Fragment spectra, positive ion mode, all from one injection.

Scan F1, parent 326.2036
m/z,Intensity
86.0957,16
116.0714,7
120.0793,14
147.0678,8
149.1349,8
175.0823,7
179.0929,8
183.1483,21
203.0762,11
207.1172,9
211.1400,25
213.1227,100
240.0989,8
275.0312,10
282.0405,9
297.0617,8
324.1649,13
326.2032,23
Ion formula probably C16H28N3O4+. tR 41 s.
Annotated peaks: m/z 326.2032 precursor | m/z 240.0989 C10H14N3O4+ loss of C6H14 | m/z 213.1227 C10H17N2O3+ | m/z 183.1483 C10H19N2O+ | m/z 120.0793 C8H10N+ | m/z 116.0714 C5H10NO2+ | m/z 86.0957 C5H12N+
Structure candidates for C16H27N3O4 [M+H]+, most likely first: Ile-Pro-Pro, CCC(C)C(N)C(=O)N1CCCC1C(=O)N1CCCC1C(=O)O: 0.39 | Leu-Pro-Pro, CC(C)CC(N)C(=O)N1CCCC1C(=O)N1CCCC1C(=O)O: 0.09 | not listed: 0.52

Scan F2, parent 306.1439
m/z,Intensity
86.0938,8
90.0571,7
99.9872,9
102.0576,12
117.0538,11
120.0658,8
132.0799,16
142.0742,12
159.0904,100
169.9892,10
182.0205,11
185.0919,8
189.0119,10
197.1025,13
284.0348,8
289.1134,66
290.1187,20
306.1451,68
C15H20N3O4+; most likely C15H19N3O4 as [M+H]+. No structure assigned. tR 44 s.
Annotated peaks: m/z 306.1451 precursor | m/z 185.0919 C8H13N2O3+ | m/z 182.0205 C6H4N3O4+ | m/z 159.0904 C10H11N2+ | m/z 132.0799 C9H10N+ | m/z 120.0658 C4H10NO3+ | m/z 117.0538 C5H9O3+
Structure candidates for C15H19N3O4 [M+H]+, most likely first: NC(Cc1c[nH]c2ccccc12)C(=O)NC(CCO)C(=O)O: 0.22 | tryptophylthreonine, CC(O)C(NC(=O)C(N)Cc1c[nH]c2ccccc12)C(=O)O: 0.16 | CC(CO)(NC(=O)C(N)Cc1c[nH]c2ccccc12)C(=O)O (in silico): 0.09 | COC(=O)C(CO)NC(=O)C(N)Cc1c[nH]c2ccccc12: 0.06 | not listed: 0.47

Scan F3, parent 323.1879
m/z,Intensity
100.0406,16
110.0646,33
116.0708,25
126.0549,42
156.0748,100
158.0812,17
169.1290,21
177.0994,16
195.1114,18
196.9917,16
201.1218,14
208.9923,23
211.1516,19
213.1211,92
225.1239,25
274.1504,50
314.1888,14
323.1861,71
By mass alone: 116.0708 C5H10NO2+, 100.0406 C4H6NO2+. No confident formula. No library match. tR 57 s.

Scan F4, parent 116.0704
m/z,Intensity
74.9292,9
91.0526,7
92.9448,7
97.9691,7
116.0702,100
Ion formula probably C5H10NO2+. tR 59 s.

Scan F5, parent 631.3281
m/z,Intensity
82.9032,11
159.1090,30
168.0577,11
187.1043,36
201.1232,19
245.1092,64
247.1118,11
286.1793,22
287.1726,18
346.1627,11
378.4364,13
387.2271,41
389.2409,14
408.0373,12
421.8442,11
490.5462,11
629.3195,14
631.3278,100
C27H47N6O11+; most likely C27H46N6O11 as [M+H]+. No structure assigned. This scan alone may not settle the call. tR 115 s.
Annotated peaks: m/z 631.3278 precursor | m/z 286.1793 C18H24NO2+ | m/z 201.1232 C9H17N2O3+

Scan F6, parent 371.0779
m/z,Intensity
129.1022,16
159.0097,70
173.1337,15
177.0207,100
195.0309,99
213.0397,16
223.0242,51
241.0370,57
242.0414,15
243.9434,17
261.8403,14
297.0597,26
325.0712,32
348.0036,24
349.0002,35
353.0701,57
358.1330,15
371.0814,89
Ion formula probably C19H16ClN2O4+. tR 135 s.
Annotated peaks: m/z 371.0814 precursor | m/z 353.0701 C19H14ClN2O3+ loss of H2O | m/z 325.0712 C18H14ClN2O2+ loss of CH2O2 | m/z 223.0242 C10H8ClN2O2+ | m/z 213.0397 C9H10ClN2O2+ | m/z 195.0309 C9H8ClN2O+ | m/z 177.0207 C9H6ClN2+

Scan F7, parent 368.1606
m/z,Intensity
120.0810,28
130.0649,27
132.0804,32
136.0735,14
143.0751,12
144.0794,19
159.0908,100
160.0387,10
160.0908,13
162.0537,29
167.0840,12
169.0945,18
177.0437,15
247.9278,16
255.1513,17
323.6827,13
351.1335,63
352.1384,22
C20H22N3O4+; most likely C20H21N3O4 as [M+H]+. No structure assigned. tR 141 s.
Annotated peaks: m/z 351.1335 C20H19N2O4+ loss of NH3 | m/z 255.1513 C16H19N2O+ | m/z 167.0840 C13H11+ | m/z 162.0537 C9H8NO2+ | m/z 160.0387 C9H6NO2+ | m/z 159.0908 C10H11N2+ | m/z 144.0794 C10H10N+ | m/z 136.0735 C8H10NO+ | m/z 132.0804 C9H10N+ | m/z 130.0649 C9H8N+ | m/z 120.0810 C8H10N+
Structure candidates for C20H21N3O4 [M+H]+, most likely first: Tryptophyltyrosine, NC(Cc1c[nH]c2ccccc12)C(=O)NC(Cc1ccc(O)cc1)C(=O)O: 0.43 | YW dipeptide, NC(Cc1ccc(O)cc1)C(=O)NC(Cc1c[nH]c2ccccc12)C(=O)O: 0.12 | NC(Cc1ccc(OC(=O)C(N)Cc2c[nH]c3ccccc23)cc1)C(=O)O: 0.03 | not listed: 0.42

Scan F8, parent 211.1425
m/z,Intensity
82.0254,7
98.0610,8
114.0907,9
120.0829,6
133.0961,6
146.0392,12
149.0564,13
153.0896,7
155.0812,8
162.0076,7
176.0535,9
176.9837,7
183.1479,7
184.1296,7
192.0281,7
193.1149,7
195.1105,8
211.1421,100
Ion formula probably C11H19N2O2+. Another ion of the same compound would help confirm this. tR 146 s.

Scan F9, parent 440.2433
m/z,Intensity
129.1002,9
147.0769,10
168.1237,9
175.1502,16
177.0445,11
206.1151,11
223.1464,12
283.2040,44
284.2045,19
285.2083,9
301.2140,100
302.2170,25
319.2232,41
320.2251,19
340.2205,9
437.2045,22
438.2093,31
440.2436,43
Ion formula probably C23H38NO5S+. tR 185 s.
Annotated peaks: m/z 440.2436 precursor | m/z 319.2232 C20H31O3+ | m/z 301.2140 C20H29O2+ | m/z 283.2040 C20H27O+ | m/z 223.1464 C17H19+ | m/z 206.1151 C12H16NO2+ | m/z 175.1502 C10H23S+

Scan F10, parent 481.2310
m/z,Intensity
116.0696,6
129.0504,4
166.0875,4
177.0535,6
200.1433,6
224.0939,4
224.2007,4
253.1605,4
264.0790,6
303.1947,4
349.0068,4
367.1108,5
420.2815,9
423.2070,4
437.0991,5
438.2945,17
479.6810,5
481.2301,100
Ion formula probably C25H34N2NaO6+. Another ion of the same compound would help confirm this. tR 198 s.
Annotated peaks: m/z 481.2301 precursor | m/z 367.1108 C19H20NaO6+ | m/z 253.1605 C18H21O+ | m/z 224.2007 C14H26NO+ | m/z 200.1433 C14H18N+ | m/z 166.0875 C9H12NO2+ | m/z 129.0504 C4H10NaO3+ | m/z 116.0696 C5H10NO2+

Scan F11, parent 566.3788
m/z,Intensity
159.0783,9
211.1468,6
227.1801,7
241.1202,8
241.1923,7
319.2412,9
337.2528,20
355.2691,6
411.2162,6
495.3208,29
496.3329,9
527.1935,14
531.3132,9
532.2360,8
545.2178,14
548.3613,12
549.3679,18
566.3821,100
[M+H]+ of C30H51N3O7; a weak lead is Citrulline-CA, CC(CCC(=O)NC(CCCNC(N)=O)C(=O)O)C1CCC2C3C(O)CC4CC(O)CCC4(C)C3CC(O)C12C or something close to it. This scan alone may not settle the call. tR 238 s.
Annotated peaks: m/z 566.3821 precursor | m/z 548.3613 C30H50N3O6+ loss of H2O | m/z 496.3329 C26H46N3O6+ loss of C4H6O | m/z 495.3208 C30H43N2O4+ loss of H9NO3 | m/z 227.1801 C17H23+ | m/z 211.1468 C16H19+
Structure candidates for C30H51N3O7 [M+H]+, most likely first: Citrulline-CA, CC(CCC(=O)NC(CCCNC(N)=O)C(=O)O)C1CCC2C3C(O)CC4CC(O)CCC4(C)C3CC(O)C12C: 0.25 | not listed: 0.75

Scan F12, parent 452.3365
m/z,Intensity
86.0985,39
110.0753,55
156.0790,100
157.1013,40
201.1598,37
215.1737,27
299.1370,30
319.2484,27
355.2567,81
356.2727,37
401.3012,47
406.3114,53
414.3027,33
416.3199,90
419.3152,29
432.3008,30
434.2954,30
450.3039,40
Precursor loses 2 H2O to 416.3199. No confident formula. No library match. tR 245 s.

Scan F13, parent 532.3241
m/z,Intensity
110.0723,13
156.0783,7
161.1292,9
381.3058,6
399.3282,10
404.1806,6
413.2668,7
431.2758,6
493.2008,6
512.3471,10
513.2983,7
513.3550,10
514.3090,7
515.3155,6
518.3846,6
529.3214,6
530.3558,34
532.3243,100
Ion formula C28H47NNaO7+; adduct and structure open. Another ion of the same compound would help confirm this. tR 248 s.
Annotated peaks: m/z 532.3243 precursor | m/z 514.3090 C28H45NNaO6+ loss of H2O | m/z 399.3282 C27H43O2+ | m/z 156.0783 C9H11NNa+

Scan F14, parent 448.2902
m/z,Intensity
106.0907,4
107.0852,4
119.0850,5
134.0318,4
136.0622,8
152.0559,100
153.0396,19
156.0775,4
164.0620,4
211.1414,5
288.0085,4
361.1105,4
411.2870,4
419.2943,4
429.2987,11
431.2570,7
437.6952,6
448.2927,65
Ion formula probably C23H38N5O4+. tR 265 s.
Annotated peaks: m/z 448.2927 precursor | m/z 153.0396 C5H5N4O2+ | m/z 152.0559 C5H6N5O+ | m/z 136.0622 C5H6N5+ | m/z 119.0850 C9H11+
Structure candidates for C23H37N5O4 [M+H]+, most likely first: CCCCCCCCCCCCC(=O)OCC1CCC(n2cnc3c(=O)[nH]c(N)nc32)O1: 0.35 | not listed: 0.65

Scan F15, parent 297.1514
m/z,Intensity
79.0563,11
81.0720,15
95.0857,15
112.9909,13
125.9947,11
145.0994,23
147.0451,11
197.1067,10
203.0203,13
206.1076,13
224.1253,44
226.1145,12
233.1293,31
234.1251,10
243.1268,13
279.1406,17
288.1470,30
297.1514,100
Precursor loses H2O to 279.1406. By mass alone: 95.0857 C7H11+. No confident formula. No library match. tR 268 s.

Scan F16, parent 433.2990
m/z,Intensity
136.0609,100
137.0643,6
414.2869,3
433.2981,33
C23H38N5O3+; most likely C23H37N5O3 as [M+H]+. No structure assigned. What was isolated is the M+1 isotope of that ion. tR 284 s.

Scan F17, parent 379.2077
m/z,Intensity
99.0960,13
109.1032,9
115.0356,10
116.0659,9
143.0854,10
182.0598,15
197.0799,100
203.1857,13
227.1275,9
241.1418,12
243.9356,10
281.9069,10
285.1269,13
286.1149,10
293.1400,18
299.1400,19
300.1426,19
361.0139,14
[M+H]+ of C21H30O6; best candidate, uncertain: CCCCCCCCCC(=CC1=C(C)C(=O)C(OC)=C(OC)C1=O)C(=O)O. tR 300 s.
Annotated peaks: m/z 293.1400 C16H21O5+ loss of C5H10O | m/z 241.1418 C13H21O4+ | m/z 227.1275 C12H19O4+ | m/z 197.0799 C10H13O4+ | m/z 143.0854 C11H11+
Structure candidates for C21H30O6 [M+H]+, most likely first: CCCCCCCCCC(=CC1=C(C)C(=O)C(OC)=C(OC)C1=O)C(=O)O: 0.56 | not listed: 0.44

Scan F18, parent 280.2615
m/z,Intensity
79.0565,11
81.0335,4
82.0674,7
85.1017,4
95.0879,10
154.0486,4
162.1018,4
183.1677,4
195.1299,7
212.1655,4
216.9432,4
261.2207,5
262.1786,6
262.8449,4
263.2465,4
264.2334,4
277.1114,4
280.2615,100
Ion formula probably C18H34NO+. This scan alone may not settle the call. tR 307 s.

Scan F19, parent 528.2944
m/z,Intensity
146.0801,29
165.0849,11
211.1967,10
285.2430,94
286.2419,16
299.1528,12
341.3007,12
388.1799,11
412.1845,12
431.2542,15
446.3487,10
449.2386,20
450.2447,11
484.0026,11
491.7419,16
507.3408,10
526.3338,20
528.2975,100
Precursor loses C6H6 to 450.2447. By mass alone: 146.0801 C6H12NO3+. No confident formula. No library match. tR 315 s.

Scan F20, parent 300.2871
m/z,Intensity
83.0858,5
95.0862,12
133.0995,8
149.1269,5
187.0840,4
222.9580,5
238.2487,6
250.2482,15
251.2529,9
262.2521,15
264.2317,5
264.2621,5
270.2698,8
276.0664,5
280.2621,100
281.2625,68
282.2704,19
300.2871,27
Ion formula probably C18H38NO2+. tR 315 s.

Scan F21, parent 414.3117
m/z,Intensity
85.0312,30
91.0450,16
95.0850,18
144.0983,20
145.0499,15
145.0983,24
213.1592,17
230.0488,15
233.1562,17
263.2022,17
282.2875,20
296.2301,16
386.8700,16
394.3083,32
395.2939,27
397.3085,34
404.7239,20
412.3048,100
Precursor loses HF to 394.3083. No confident formula. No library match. tR 319 s.

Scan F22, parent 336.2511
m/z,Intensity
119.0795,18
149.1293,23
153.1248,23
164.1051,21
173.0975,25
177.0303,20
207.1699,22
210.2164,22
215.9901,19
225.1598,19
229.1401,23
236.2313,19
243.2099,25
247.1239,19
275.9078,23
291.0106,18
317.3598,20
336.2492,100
Ion formula probably C20H34NO3+. Some main peaks are unassigned, so the spectrum may be mixed. tR 335 s.

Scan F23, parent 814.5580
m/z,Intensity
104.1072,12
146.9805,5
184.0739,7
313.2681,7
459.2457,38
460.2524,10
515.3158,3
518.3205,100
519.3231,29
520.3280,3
Ion formula probably C44H81NO10P+. This scan alone may not settle the call. tR 373 s.
Annotated peaks: m/z 518.3205 C26H49NO7P+ | m/z 459.2457 C23H40O7P+ | m/z 104.1072 C5H14NO+
Structure candidates, most likely first: p-isopgf2-pc, CCCCCCCCCCCCCCCC(=O)OCC(COP(=O)([O-])OCC[N+](C)(C)C)OC(=O)CCCC=CCC1C(O)CC(O)C1C=CC(O)CCCCC as [M+H-H2O]+: 0.11 | CCCCCCCCCCCCCCC=COCC(COP(=O)([O-])OCC[N+](C)(C)C)OC(=O)CCCC=CCC1C(=O)CC(O)C1C=CC(O)CCCCC as [M+H]+: 0.05 | CCCCCCCCCCCCCCC=COCC(COP(=O)([O-])OCC[N+](C)(C)C)OC(=O)CCCC=CCC1C(O)CC(=O)C1C=CC(O)CCCCC as [M+H]+: 0.04 | CCCCCCCCCCCCCCC=COC(COC(=O)CCCC=CCC1C(=O)CC(O)C1C=CC(O)CCCCC)COP(=O)([O-])OCC[N+](C)(C)C as [M+H]+: 0.03 | not listed: 0.77

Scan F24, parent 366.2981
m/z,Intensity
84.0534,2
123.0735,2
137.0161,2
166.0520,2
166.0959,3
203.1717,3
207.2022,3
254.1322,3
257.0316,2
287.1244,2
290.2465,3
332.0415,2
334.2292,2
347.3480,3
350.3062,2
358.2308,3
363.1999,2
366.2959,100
Ion formula C20H41NNaO3+; adduct and structure open. Another ion of the same compound would help confirm this. tR 386 s.

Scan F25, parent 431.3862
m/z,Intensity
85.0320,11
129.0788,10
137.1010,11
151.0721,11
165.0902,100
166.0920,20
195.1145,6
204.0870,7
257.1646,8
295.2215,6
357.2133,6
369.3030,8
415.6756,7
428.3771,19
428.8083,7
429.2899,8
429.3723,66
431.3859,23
Ion formula probably C29H51O2+. tR 412 s.

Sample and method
Source: Homo sapiens
Acquired on: impact
Study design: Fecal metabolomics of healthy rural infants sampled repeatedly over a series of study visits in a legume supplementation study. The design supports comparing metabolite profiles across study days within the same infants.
Sample metadata: extract: ethanol-water (9:1); method: C18 reverse phase, ESI positive, Maxis Impact HD; clinical group: healthy; time: day 12; material: feces
Study: Malawi Legume Study
